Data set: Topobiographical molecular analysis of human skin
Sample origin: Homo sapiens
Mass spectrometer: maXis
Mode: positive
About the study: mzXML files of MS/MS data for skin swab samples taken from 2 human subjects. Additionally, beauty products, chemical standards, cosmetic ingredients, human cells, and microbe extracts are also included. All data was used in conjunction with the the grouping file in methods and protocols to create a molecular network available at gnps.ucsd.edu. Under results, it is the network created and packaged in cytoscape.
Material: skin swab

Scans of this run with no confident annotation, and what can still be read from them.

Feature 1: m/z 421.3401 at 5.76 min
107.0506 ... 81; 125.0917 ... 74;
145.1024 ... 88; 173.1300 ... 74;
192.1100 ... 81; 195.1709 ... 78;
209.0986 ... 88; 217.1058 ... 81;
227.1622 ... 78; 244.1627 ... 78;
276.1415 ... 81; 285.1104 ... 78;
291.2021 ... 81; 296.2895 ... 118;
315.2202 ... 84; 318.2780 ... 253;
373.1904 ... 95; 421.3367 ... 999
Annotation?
Composition C23H46N2NaO3+; not identified further. This ion alone may not settle the call.

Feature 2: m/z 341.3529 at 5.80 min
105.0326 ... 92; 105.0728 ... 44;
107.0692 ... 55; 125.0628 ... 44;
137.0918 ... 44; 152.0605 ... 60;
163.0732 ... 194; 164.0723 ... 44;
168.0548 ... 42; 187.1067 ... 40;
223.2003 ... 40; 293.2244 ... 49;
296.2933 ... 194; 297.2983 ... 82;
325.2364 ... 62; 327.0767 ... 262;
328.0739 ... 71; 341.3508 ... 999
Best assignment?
Ion formula probably C21H45N2O+. This scan alone may not settle the call.

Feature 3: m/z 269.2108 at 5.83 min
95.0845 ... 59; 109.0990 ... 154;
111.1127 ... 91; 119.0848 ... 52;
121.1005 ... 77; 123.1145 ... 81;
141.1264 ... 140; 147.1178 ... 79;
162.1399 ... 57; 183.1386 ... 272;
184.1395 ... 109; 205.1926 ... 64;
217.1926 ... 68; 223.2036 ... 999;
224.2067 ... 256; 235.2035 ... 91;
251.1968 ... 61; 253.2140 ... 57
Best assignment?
Ion formula probably C16H29O3+. Confidence 0.84.
Peaks:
- 251.1968 C16H27O2+ (loss of H2O)
- 223.2036 C15H27O+ (loss of CH2O2)
- 205.1926 C15H25+ (loss of CH2O2 + H2O)
- 183.1386 C11H19O2+ (loss of C5H10O)
- 147.1178 C11H15+
- 141.1264 C9H17O+
- 123.1145 C9H15+
- 121.1005 C9H13+
- 119.0848 C9H11+
- 109.0990 C8H13+
- 95.0845 C7H11+

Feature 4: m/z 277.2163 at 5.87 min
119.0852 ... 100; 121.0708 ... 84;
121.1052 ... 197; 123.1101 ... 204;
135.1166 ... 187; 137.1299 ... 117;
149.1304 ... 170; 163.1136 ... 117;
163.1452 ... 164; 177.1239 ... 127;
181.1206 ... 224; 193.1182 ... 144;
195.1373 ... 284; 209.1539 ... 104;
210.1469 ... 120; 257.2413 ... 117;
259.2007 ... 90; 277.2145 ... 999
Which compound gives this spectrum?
Ion formula probably C18H29O2+.

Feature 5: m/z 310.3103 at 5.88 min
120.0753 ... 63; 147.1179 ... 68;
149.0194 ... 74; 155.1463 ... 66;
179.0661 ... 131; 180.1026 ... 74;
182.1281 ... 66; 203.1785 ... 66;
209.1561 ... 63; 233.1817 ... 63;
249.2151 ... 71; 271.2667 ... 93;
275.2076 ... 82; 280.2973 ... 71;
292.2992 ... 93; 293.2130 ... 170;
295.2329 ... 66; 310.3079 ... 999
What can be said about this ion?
Ion formula probably C20H40NO+. This ion alone may not settle the call.

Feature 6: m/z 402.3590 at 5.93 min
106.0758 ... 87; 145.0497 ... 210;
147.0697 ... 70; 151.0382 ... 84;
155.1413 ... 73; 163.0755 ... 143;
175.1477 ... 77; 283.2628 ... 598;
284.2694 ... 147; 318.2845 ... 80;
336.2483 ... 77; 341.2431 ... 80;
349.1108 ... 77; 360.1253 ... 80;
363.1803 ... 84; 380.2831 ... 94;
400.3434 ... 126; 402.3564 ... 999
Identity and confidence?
Composition C23H48NO4+; not identified further. This scan alone may not settle the call.

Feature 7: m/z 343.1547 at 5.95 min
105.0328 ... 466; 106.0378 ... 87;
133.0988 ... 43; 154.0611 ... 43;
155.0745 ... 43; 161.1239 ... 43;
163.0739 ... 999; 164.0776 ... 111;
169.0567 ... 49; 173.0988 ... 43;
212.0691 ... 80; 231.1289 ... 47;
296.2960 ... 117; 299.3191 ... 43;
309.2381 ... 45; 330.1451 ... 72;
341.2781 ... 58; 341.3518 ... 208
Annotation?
[M+H]+ of C20H22O5; probably Di(propylene glycol) dibenzoate, CC(COCC(C)OC(=O)c1ccccc1)OC(=O)c1ccccc1 or a near isomer. Confidence 0.75.
Chance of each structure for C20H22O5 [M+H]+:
- Di(propylene glycol) dibenzoate, CC(COCC(C)OC(=O)c1ccccc1)OC(=O)c1ccccc1 43%
- 3-(3-benzoyloxypropoxy)propyl benzoate, O=C(OCCCOCCCOC(=O)c1ccccc1)c1ccccc1 9%
- 2-(2-benzoyloxypropoxy)propyl benzoate, CC(COC(=O)c1ccccc1)OCC(C)OC(=O)c1ccccc1 8%
- something else 40%
Peaks:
- 163.0739 C10H11O2+
- 133.0988 C10H13+
- 105.0328 C7H5O+

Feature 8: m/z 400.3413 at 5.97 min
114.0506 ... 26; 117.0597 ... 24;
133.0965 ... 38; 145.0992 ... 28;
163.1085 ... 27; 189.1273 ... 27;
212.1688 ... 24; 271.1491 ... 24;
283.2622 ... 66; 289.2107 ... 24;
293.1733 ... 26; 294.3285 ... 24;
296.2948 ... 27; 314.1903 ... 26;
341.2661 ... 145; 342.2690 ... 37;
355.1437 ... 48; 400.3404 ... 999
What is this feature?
Ion formula probably C23H46NO4+.

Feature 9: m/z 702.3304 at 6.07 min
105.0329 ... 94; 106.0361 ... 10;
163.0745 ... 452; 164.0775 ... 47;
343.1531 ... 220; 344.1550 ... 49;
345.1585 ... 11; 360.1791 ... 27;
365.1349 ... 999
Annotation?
Tentatively Di(propylene glycol) dibenzoate, CC(COCC(C)OC(=O)c1ccccc1)OC(=O)c1ccccc1 or a related isomer (C20H22O5, [2M+NH4]+). This ion alone may not settle the call. Confidence 0.55.
Peaks:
- 365.1349 C22H21O5+
- 343.1531 C20H23O5+
- 163.0745 C10H11O2+
- 105.0329 C7H5O+

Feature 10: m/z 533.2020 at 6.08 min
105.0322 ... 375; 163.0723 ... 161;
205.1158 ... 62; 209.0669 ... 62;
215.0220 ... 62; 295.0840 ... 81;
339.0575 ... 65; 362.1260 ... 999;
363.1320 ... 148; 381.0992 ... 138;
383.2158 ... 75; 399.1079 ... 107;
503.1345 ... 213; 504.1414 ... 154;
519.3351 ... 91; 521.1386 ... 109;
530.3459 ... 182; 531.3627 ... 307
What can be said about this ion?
Likely C#CCN(Cc1cc2c(=O)[nH]c(C)nc2cc1C)c1ccc(C(=O)NC(CCc2nn[nH]n2)C(=O)O)c(F)c1 (C26H25FN8O4, [M+H]+). This scan alone may not settle the call. Confidence 0.71.
Chance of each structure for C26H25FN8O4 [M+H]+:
- C#CCN(Cc1cc2c(=O)[nH]c(C)nc2cc1C)c1ccc(C(=O)NC(CCc2nn[nH]n2)C(=O)O)c(F)c1 71%
- something else 29%

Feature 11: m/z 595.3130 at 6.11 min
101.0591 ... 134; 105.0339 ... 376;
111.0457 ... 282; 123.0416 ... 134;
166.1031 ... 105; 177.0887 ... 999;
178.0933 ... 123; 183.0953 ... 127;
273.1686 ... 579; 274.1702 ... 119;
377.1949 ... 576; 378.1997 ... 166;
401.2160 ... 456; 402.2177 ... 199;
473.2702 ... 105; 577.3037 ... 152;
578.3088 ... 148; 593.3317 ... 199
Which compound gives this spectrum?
Ion formula probably C31H47O11+. Confidence 0.75.
Peaks:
- 577.3037 C31H45O10+ (loss of H2O)
- 473.2702 C24H41O9+
- 401.2160 C20H33O8+
- 377.1949 C21H29O6+
- 273.1686 C14H25O5+
- 177.0887 C11H13O2+
- 123.0416 C7H7O2+
- 105.0339 C7H5O+
- 101.0591 C5H9O2+

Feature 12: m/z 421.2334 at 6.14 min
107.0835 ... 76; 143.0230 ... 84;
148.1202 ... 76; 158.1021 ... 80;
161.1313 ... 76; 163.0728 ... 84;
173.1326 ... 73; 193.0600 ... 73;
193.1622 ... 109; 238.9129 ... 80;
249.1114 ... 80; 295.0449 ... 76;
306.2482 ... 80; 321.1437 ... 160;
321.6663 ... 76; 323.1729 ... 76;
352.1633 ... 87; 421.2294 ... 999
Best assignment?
Composition C18H39NaO7P+; not identified further. This scan alone may not settle the call.

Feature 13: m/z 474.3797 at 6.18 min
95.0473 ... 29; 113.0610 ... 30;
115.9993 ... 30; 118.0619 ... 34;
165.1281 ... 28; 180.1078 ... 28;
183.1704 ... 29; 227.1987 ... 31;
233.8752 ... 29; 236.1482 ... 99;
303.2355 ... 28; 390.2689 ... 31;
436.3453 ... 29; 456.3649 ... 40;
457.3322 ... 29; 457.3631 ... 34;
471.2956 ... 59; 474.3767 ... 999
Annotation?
Ion formula probably C26H52NO6+. This scan alone may not settle the call.

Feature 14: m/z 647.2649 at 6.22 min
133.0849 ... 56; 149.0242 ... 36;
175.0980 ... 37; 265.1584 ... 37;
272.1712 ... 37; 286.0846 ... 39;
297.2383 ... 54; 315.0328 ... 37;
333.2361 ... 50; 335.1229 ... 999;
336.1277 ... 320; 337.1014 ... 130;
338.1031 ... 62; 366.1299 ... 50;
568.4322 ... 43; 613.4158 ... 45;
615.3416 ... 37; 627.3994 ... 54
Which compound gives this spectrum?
Ion formula probably C38H40NaO8+. This scan alone may not settle the call. Confidence 0.79.

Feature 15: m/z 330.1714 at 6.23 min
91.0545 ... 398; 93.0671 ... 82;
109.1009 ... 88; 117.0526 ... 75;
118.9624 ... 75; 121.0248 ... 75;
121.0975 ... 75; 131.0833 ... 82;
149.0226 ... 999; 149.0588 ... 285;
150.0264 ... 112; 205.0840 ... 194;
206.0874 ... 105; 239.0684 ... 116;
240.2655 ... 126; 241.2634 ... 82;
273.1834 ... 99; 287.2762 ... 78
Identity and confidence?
Tentatively Benzyl butyl phthalate, CCCCOC(=O)c1ccccc1C(=O)OCc1ccccc1 or a related isomer (C19H20O4, [M+NH4]+). Confidence 0.58.
Chance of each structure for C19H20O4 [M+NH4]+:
- Benzyl butyl phthalate, CCCCOC(=O)c1ccccc1C(=O)OCc1ccccc1 58%
- something else 42%
Peaks:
- 205.0840 C12H13O3+
- 149.0588 C9H9O2+
- 149.0226 C8H5O3+
- 131.0833 C10H11+
- 117.0526 C5H9O3+
- 109.1009 C8H13+
- 91.0545 C7H7+

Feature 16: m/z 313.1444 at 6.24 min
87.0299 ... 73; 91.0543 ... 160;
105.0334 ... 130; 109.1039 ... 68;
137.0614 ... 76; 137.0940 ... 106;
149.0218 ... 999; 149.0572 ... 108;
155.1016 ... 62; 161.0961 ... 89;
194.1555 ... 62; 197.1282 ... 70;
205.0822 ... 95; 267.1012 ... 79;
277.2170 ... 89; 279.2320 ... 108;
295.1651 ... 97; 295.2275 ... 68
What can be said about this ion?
Ion C19H21O4+, likely [M+H]+ of C19H20O4; structure open. Confidence 0.83.
Chance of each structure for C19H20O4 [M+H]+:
- Benzyl butyl phthalate, CCCCOC(=O)c1ccccc1C(=O)OCc1ccccc1 19%
- 2-(1-phenylpentoxycarbonyl)benzoic acid, CCCCC(OC(=O)c1ccccc1C(=O)O)c1ccccc1 3%
- something else 78%
Peaks:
- 267.1012 C17H15O3+ (loss of C2H6O)
- 161.0961 C11H13O+
- 149.0572 C9H9O2+
- 149.0218 C8H5O3+
- 137.0940 C9H13O+
- 105.0334 C7H5O+
- 91.0543 C7H7+

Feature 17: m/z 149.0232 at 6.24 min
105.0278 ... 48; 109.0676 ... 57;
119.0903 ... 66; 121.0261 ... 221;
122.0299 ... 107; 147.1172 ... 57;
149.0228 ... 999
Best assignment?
Ion formula probably C8H5O3+. This scan alone may not settle the call.

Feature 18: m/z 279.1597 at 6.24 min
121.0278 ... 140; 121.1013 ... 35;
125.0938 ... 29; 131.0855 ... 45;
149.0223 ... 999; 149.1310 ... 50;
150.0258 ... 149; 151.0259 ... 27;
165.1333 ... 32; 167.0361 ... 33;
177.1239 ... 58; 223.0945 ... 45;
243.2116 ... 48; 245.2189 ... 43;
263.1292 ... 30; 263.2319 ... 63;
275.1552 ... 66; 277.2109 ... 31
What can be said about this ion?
Ion C16H23O4+, likely [M+H]+ of C16H22O4; structure open. Confidence 0.84.
Chance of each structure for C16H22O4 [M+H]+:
- Octyl hydrogen phthalate, CCCCCCCCOC(=O)c1ccccc1C(=O)O 10%
- Diisobutyl phthalate, CC(C)COC(=O)c1ccccc1C(=O)OCC(C)C 6%
- Dibutyl phthalate, CCCCOC(=O)c1ccccc1C(=O)OCCCC 3%
- something else 81%
Peaks:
- 223.0945 C12H15O4+ (loss of C4H8)
- 149.1310 C11H17+
- 149.0223 C8H5O3+
- 131.0855 C10H11+
- 121.0278 C7H5O2+

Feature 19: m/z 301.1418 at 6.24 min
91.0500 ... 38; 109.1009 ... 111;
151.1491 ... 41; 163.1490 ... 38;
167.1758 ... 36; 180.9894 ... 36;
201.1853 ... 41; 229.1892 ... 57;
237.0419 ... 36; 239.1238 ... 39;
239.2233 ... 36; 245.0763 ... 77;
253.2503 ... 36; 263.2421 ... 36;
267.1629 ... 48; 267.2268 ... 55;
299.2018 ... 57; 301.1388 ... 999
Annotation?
Ion formula probably C16H22NaO4+. This scan alone may not settle the call.

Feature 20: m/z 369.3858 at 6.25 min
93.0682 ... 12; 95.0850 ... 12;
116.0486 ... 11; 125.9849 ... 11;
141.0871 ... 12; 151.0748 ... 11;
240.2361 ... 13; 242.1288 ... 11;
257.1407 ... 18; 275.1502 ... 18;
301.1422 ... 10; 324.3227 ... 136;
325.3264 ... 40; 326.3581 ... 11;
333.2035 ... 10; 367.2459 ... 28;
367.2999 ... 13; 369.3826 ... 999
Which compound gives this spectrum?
[M+H]+ of C23H48N2O; probably Stearamidopropyl dimethylamine, CCCCCCCCCCCCCCCCCC(=O)NCCCN(C)C or a near isomer. Likely class: Fatty Acyls. This scan alone may not settle the call. Confidence 0.73.
Chance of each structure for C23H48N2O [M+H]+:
- Stearamidopropyl dimethylamine, CCCCCCCCCCCCCCCCCC(=O)NCCCN(C)C 73%
- something else 27%
Peaks:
- 369.3826 precursor
- 324.3227 C21H42NO+ (loss of C2H7N)
- 95.0850 C7H11+
- 93.0682 C7H9+

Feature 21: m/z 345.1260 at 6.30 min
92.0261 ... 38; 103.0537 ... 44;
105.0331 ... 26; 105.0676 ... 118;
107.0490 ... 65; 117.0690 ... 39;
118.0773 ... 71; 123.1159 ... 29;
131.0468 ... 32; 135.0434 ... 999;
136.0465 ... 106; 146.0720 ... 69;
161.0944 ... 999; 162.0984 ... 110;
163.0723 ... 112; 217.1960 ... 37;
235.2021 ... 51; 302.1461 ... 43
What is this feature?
Tentatively COc1ccc(C(=O)C(Cl)C(=O)c2ccc(C(C)(C)C)cc2)cc1 (C20H21ClO3, [M+H]+). Confidence 0.50.
Chance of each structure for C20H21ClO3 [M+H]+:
- COc1ccc(C(=O)C(Cl)C(=O)c2ccc(C(C)(C)C)cc2)cc1 50%
- something else 50%
Peaks:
- 161.0944 C11H13O+
- 135.0434 C8H7O2+
- 107.0490 C7H7O+
- 105.0676 C8H9+
- 103.0537 C8H7+

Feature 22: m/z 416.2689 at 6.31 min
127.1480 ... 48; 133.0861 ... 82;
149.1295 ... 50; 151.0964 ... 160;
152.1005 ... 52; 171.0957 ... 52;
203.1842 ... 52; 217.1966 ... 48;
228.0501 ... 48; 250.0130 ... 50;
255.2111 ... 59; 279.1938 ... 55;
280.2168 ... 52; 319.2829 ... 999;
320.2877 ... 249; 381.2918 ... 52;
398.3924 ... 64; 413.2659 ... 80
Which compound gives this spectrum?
Tentatively 2-[2-(2-dodecoxyethoxy)ethoxy]ethyl hydrogen sulfate, CCCCCCCCCCCCOCCOCCOCCOS(=O)(=O)O or a related isomer (C18H38O7S, [M+NH4]+). Confidence 0.70.
Chance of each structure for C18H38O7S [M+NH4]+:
- 2-[2-(2-dodecoxyethoxy)ethoxy]ethyl hydrogen sulfate, CCCCCCCCCCCCOCCOCCOCCOS(=O)(=O)O 70%
- something else 30%
Peaks:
- 319.2829 C18H39O4+ (loss of H3NO3S)
- 279.1938 C17H27O3+
- 255.2111 C16H31S+
- 217.1966 C13H29S+
- 151.0964 C6H15O4+
- 133.0861 C6H13O3+
- 127.1480 C9H19+

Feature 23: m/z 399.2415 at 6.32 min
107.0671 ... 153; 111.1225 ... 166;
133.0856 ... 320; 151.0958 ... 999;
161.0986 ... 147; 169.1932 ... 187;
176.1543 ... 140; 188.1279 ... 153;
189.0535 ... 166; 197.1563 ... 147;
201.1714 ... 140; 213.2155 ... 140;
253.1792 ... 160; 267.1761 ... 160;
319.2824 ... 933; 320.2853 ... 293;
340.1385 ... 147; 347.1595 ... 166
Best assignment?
Tentatively 2-[2-(2-dodecoxyethoxy)ethoxy]ethyl hydrogen sulfate, CCCCCCCCCCCCOCCOCCOCCOS(=O)(=O)O or a related isomer (C18H38O7S, [M+H]+). Confidence 0.68.
Chance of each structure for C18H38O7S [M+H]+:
- 2-[2-(2-dodecoxyethoxy)ethoxy]ethyl hydrogen sulfate, CCCCCCCCCCCCOCCOCCOCCOS(=O)(=O)O 68%
- something else 32%
Peaks:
- 319.2824 C18H39O4+ (loss of SO3)
- 253.1792 C15H25O3+
- 169.1932 C12H25+
- 161.0986 C8H17OS+
- 151.0958 C6H15O4+
- 133.0856 C6H13O3+

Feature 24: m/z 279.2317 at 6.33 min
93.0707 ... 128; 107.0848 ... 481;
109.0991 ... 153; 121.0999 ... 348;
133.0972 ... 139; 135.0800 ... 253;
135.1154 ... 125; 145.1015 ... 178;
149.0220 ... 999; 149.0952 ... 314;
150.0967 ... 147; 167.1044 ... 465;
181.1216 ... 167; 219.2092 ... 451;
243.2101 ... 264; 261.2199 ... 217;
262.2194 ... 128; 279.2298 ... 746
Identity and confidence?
Composition C18H31O2+; not identified further. Confidence 0.97.
Peaks:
- 279.2298 precursor
- 261.2199 C18H29O+ (loss of H2O)
- 243.2101 C18H27+ (loss of 2 H2O)
- 219.2092 C16H27+ (loss of C2H4O2)
- 181.1216 C11H17O2+ (loss of C7H14)
- 167.1044 C10H15O2+
- 149.0952 C10H13O+
- 145.1015 C11H13+
- 135.1154 C10H15+
- 135.0800 C9H11O+
- 121.0999 C9H13+
- 109.0991 C8H13+
- 107.0848 C8H11+
- 93.0707 C7H9+

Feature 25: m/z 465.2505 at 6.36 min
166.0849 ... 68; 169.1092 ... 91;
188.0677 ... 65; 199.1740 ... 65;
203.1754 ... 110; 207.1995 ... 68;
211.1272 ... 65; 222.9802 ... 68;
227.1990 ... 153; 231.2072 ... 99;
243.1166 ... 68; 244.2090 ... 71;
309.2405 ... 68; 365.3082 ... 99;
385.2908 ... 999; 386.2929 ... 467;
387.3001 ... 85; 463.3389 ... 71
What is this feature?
Tentatively CCCCCCCCCCCCOCCOCCOCCOCCOS(=O)(=O)O or a related isomer (C20H42O8S, [M+Na]+). This scan alone may not settle the call. Confidence 0.53.
Chance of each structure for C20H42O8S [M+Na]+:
- CCCCCCCCCCCCOCCOCCOCCOCCOS(=O)(=O)O 53%
- something else 47%
Peaks:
- 385.2908 C20H42NaO5+ (loss of SO3)
- 227.1990 C14H27O2+
- 211.1272 C10H20NaO3+
